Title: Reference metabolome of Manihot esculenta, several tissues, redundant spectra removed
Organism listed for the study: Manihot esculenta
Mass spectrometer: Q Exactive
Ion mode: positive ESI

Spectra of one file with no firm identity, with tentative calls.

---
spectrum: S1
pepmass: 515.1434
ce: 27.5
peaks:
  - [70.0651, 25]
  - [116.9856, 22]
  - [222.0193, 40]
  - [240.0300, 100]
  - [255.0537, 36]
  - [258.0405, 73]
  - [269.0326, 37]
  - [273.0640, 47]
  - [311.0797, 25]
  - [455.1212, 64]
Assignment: Neutral losses: C2H4O2 to 455.1212. By mass alone: 70.0651 C4H8N+. Ranked ion formulas (unconfirmed): C20H27N4O10S+, score 0.13. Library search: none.

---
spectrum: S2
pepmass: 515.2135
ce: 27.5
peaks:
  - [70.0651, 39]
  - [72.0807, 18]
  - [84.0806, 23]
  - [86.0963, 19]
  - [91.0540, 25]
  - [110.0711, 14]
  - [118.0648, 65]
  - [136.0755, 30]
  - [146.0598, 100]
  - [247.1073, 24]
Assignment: By mass alone: 136.0755 C8H10NO+, 118.0648 C8H8N+, 110.0711 C5H8N3+, 91.0540 C7H7+, 86.0963 C5H12N+, 84.0806 C5H10N+, 72.0807 C4H10N+, 70.0651 C4H8N+. Ranked ion formulas (unconfirmed): C25H31N4O8+, score 0.23. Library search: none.

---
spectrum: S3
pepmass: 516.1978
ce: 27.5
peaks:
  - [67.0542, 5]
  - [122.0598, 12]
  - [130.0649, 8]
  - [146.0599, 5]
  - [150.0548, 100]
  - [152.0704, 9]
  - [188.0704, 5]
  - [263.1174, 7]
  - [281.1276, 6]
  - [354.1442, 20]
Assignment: Neutral losses: C6H10O5 to 354.1442. By mass alone: 152.0704 C8H10NO2+, 130.0649 C9H8N+, 122.0598 C7H8NO+. Ranked ion formulas (unconfirmed): C25H30N3O9+, score 0.19. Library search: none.
